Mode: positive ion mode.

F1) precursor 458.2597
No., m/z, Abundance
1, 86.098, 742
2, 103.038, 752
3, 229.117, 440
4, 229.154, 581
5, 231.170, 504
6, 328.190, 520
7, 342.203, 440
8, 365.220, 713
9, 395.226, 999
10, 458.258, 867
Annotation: Fragments with one fitting formula: 103.038 C4H7O3+. No formula scored well. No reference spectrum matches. RT 3.1 min.

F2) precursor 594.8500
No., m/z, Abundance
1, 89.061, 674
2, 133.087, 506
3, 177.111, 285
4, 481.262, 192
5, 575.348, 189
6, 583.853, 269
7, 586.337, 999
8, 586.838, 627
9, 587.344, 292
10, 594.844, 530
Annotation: Fragments with one fitting formula: 133.087 C6H13O3+. No formula scored well. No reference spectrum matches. RT 3.6 min.

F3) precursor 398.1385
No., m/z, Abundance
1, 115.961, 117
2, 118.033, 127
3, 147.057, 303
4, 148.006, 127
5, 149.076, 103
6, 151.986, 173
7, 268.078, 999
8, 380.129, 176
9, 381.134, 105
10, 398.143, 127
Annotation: Neutral losses: H2O to 380.129. No formula scored well. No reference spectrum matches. RT 1.9 min.

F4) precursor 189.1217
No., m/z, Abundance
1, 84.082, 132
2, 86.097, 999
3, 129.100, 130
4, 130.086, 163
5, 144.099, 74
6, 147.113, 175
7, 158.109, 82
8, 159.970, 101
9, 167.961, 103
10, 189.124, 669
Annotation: Neutral losses: C2H2O to 147.113. Fragments with one fitting formula: 147.113 C6H15N2O2+. No formula scored well. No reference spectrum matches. RT 0.7 min.

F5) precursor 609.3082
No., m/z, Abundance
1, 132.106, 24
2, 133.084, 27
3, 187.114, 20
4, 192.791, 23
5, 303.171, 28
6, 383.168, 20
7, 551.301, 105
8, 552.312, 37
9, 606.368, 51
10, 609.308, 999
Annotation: No formula scored well. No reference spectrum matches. RT 3.5 min.

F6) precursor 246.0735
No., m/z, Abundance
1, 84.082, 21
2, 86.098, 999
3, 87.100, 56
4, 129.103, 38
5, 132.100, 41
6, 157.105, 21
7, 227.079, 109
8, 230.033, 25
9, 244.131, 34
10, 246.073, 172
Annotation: Best ion formula, uncertain: C11H13NNaO4+. This ion alone may not settle the call. RT 2.6 min.

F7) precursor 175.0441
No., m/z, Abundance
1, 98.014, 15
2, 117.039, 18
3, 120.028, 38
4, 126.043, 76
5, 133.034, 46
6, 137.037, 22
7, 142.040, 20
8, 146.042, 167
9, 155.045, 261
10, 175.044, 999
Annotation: Neutral losses: C2H2O to 133.034. No formula scored well. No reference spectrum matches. RT 2.4 min.

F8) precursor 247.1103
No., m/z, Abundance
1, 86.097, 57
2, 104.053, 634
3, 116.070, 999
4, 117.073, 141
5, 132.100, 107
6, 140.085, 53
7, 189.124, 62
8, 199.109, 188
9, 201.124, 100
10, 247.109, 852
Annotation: Fragments with one fitting formula: 116.070 C5H10NO2+, 86.097 C5H12N+. Ranked ion formulas (unconfirmed): C10H19N2O3S+ (48% of fragment height). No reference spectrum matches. RT 1.8 min.

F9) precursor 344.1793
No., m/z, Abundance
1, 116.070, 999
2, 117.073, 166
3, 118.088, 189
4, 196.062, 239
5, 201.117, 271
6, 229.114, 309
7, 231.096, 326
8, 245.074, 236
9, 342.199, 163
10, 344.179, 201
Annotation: Best ion formula, uncertain: C15H26N3O6+. This scan alone may not settle the call. RT 2.1 min.

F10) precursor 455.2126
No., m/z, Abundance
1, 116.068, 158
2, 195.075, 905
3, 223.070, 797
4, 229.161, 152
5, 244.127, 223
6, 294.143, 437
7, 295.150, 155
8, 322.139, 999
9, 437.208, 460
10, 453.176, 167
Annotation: No formula scored well. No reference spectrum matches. RT 2.2 min.

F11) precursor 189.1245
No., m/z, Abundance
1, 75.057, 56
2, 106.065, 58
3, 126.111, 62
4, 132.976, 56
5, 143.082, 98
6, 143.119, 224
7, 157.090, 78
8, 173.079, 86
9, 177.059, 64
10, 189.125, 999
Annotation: Neutral losses: CH2O2 to 143.119, C2H6O to 143.082. No formula scored well. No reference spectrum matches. RT 1.8 min.

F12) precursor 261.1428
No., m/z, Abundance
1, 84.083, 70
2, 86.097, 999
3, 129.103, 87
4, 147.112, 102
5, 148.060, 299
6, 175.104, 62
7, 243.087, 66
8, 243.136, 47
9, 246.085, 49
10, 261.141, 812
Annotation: Fragments with one fitting formula: 148.060 C5H10NO4+. No formula scored well. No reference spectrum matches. RT 0.7 min.

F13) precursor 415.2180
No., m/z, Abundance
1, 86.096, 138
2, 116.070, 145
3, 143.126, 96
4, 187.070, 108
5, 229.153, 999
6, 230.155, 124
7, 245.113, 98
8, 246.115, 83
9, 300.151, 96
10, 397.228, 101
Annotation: Best ion formula, uncertain: C18H31N4O7+. This spectrum alone may not be enough to confirm it. RT 2.4 min.

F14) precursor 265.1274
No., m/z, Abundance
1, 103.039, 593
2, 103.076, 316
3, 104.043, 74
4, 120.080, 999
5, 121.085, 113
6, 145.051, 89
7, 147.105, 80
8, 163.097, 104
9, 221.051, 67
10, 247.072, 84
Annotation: Neutral losses: C6H10O5 to 103.076. Fragments with one fitting formula: 120.080 C8H10N+, 103.076 C5H11O2+, 103.039 C4H7O3+. No formula scored well. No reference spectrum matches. RT 2.4 min.

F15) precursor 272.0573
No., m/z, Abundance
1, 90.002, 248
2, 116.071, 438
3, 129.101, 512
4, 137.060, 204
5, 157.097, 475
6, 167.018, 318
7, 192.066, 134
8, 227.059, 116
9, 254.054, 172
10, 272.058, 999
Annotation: Fragments with one fitting formula: 137.060 C8H9O2+, 116.071 C5H10NO2+. No formula scored well. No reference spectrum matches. RT 2.1 min.

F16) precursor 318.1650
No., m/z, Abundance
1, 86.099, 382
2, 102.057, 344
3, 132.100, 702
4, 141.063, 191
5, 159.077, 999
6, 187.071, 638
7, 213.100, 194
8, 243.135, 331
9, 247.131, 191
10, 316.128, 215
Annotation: Peaks explained: 187.071 C7H11N2O4+, 159.077 C6H11N2O3+. Best ion formula, uncertain: C13H24N3O6+. RT 2.0 min.

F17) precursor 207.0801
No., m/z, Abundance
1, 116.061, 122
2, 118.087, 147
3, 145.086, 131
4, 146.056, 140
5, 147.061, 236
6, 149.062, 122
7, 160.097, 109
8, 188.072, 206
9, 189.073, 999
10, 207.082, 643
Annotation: Fragments with one fitting formula: 160.097 C7H14NO3+, 145.086 C7H13O3+. No formula scored well. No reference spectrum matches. RT 2.1 min.

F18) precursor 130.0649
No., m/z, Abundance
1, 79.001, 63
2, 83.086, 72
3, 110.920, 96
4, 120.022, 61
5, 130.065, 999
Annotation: Best ion formula, uncertain: C9H8N+. RT 2.6 min.

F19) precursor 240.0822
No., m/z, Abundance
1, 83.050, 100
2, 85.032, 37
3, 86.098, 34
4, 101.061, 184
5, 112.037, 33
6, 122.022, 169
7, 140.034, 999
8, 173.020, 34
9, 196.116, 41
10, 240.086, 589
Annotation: Fragments with one fitting formula: 83.050 C5H7O+. No formula scored well. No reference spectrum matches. RT 0.6 min.

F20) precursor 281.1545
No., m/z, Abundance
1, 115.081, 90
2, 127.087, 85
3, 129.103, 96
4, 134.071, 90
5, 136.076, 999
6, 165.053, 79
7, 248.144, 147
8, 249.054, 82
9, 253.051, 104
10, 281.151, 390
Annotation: Fragments with one fitting formula: 129.103 C6H13N2O+. No formula scored well. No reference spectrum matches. RT 1.9 min.

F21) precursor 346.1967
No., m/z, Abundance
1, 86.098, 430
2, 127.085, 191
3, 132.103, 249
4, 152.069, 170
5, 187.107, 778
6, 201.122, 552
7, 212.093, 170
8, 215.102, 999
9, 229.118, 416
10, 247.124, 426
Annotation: Fragment formulas: 229.118 C10H17N2O4+, 215.102 C9H15N2O4+, 212.093 C10H14NO4+, 187.107 C8H15N2O3+. Best ion formula, uncertain: C15H28N3O6+. RT 2.6 min.

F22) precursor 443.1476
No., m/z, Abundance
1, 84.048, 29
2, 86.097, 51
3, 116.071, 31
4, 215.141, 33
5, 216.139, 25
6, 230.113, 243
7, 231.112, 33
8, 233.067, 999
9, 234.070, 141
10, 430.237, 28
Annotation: Ion formula C26H20N4NaO2+; adduct and structure open. This ion alone may not settle the call. RT 2.1 min.

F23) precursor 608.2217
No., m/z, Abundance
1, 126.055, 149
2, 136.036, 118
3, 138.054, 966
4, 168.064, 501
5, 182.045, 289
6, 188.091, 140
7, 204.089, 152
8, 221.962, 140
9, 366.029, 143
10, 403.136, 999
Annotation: Fragments with one fitting formula: 126.055 C6H8NO2+. No formula scored well. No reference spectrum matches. RT 0.9 min.

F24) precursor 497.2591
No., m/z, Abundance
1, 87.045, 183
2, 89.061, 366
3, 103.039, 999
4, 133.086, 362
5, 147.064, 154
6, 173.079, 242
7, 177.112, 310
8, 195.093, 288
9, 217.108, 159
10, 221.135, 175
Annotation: Fragments with one fitting formula: 133.086 C6H13O3+, 103.039 C4H7O3+. No formula scored well. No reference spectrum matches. RT 3.6 min.

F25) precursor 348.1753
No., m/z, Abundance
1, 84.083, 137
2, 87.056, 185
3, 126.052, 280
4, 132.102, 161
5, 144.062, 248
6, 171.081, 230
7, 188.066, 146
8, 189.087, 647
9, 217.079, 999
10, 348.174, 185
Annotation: Best ion formula, uncertain: C14H26N3O7+. This scan alone may not settle the call. RT 2.0 min.

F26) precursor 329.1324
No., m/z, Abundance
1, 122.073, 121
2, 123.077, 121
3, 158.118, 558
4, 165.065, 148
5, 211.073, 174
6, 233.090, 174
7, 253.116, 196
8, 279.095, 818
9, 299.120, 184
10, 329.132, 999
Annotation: No formula scored well. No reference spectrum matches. RT 2.5 min.

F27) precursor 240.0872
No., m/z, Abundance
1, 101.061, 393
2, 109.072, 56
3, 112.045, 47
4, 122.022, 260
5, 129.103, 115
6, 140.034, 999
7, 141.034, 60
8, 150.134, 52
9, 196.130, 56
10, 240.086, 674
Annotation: Likely formula C11H13NO5 ([M+H]+, ion C11H14NO5+). This scan alone may not settle the call. (p = 0.73). RT 0.6 min.

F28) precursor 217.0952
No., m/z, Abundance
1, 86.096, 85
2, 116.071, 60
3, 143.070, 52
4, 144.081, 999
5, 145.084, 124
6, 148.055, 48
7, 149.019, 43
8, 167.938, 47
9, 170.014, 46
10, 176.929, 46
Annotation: Fragments with one fitting formula: 144.081 C10H10N+, 116.071 C5H10NO2+, 86.096 C5H12N+. No formula scored well. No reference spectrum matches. RT 2.3 min.

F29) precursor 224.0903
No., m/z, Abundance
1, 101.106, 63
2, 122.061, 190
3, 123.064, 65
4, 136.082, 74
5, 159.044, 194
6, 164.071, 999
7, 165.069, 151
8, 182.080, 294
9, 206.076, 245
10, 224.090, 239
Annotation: Neutral losses: C2H2O to 182.080. Best ion formula, uncertain: C11H14NO4+. This scan alone may not settle the call. (p = 0.82). RT 2.6 min.

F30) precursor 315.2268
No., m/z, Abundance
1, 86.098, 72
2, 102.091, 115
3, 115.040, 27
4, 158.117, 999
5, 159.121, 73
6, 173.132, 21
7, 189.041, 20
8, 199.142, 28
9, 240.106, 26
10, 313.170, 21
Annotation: Assigned ions: 158.117 C8H16NO2+, 102.091 C5H12NO+. Best ion formula, uncertain: C16H31N2O4+. (p = 0.85). RT 2.5 min.

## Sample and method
Organism or sample type: Homo sapiens
Instrument: maXis impact HD
Sample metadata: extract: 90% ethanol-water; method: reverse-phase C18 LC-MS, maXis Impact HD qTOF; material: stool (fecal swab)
Study: American Gut Phase 1 - Metabolomics
Accession: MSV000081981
